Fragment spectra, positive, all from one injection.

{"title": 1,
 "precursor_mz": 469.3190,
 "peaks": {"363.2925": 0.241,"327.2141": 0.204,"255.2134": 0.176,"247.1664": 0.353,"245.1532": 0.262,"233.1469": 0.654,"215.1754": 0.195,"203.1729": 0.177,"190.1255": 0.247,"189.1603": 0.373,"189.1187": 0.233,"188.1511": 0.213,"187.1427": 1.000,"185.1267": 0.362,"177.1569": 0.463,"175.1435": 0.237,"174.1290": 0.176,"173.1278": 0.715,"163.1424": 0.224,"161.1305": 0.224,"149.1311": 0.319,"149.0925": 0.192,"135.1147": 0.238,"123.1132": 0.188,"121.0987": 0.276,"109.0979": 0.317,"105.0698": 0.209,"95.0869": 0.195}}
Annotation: By mass alone: 163.1424 C7H19N2O2+, 95.0869 C7H11+. Observed at 9.4 min.

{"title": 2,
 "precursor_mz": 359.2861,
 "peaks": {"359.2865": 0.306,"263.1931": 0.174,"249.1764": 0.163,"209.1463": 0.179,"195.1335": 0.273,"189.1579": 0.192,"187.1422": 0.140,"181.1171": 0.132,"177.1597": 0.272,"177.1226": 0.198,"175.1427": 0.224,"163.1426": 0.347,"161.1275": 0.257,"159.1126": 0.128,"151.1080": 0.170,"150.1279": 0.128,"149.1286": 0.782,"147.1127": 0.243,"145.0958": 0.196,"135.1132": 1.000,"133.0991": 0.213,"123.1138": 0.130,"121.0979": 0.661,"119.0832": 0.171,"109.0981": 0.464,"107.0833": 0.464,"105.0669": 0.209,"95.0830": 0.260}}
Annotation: Candidate ion formulas, none certain: C19H39N2O4+, score 0.17. By mass alone: 163.1426 C7H19N2O2+, 145.0958 C6H13N2O2+. Observed at 9.8 min.

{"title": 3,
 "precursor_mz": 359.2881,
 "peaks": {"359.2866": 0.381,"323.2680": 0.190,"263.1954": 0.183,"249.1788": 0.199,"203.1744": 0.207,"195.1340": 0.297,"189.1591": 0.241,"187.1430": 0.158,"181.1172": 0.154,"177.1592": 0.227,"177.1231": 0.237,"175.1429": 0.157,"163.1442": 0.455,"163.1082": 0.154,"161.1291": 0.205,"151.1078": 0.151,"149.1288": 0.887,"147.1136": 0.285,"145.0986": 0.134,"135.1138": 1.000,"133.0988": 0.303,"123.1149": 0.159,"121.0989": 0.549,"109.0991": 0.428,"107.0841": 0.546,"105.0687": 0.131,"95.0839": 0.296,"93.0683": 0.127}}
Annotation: Candidate ion formulas, none certain: C19H39N2O4+, score 0.26. Precursor loses 2 H2O to 323.2680. Observed at 10.0 min.

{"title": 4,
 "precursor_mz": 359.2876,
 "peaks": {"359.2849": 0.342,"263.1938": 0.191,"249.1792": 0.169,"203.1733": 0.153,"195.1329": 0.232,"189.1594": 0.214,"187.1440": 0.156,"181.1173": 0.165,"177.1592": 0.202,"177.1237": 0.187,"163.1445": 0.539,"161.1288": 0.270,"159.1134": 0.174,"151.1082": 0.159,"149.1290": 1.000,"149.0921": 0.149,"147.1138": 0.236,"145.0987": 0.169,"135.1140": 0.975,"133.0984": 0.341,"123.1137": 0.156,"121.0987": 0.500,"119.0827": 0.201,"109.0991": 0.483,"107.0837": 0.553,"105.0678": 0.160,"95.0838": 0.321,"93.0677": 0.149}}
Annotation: Candidate ion formulas, none certain: C19H39N2O4+, score 0.22. Observed at 10.0 min.

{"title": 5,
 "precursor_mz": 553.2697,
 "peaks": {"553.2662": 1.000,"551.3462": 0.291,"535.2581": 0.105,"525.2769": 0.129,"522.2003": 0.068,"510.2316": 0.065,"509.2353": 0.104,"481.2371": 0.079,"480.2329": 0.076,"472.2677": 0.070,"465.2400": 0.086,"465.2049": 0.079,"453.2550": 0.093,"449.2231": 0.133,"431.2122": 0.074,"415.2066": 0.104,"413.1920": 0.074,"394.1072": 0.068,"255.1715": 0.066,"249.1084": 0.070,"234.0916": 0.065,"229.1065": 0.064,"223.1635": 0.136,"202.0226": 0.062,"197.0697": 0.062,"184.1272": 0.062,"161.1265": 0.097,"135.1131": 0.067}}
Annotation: Precursor loses H2O to 535.2581, CO to 525.2769. Observed at 10.3 min.

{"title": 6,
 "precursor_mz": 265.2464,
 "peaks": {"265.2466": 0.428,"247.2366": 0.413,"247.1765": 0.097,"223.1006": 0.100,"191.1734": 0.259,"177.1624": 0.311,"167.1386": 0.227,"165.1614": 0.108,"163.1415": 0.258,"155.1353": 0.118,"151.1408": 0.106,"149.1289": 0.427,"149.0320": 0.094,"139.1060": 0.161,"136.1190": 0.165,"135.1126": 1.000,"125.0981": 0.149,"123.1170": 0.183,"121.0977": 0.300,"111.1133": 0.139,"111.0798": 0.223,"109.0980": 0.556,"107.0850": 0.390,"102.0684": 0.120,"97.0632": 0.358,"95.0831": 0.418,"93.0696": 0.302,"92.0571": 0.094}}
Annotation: Precursor loses H2O to 247.2366. Observed at 10.3 min.

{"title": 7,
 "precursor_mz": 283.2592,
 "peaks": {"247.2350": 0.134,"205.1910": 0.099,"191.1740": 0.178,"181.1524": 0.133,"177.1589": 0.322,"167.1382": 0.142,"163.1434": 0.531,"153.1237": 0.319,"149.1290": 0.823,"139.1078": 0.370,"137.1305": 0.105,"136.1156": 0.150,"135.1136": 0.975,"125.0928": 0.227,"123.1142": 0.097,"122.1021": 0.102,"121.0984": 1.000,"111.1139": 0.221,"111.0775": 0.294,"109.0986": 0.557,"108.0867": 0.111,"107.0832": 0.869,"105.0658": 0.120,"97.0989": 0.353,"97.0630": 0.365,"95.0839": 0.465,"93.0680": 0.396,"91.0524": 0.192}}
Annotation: The ion is C18H35O2+. This ion alone may not settle the call. Much of the strong signal is not assigned to this ion. Observed at 10.3 min.

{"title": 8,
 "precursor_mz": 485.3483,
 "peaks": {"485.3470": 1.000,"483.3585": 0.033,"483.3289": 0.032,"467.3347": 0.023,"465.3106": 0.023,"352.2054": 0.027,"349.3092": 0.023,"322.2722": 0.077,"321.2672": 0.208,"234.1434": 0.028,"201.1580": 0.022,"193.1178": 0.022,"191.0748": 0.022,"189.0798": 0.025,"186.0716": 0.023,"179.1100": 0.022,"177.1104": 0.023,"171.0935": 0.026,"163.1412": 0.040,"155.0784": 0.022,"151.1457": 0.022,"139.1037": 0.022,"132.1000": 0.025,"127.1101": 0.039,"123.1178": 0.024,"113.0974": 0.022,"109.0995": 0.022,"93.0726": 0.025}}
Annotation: Precursor loses H2O to 467.3347. By mass alone: 123.1178 C9H15+. Observed at 10.6 min.

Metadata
Source: Homo sapiens
Instrument: maXis
Study design: MS/MS data were collected from human stool samples in a time course study.
Method: maXis instrument, MS/MS
Material: stool
Study: Human Stool Study from Human Stool
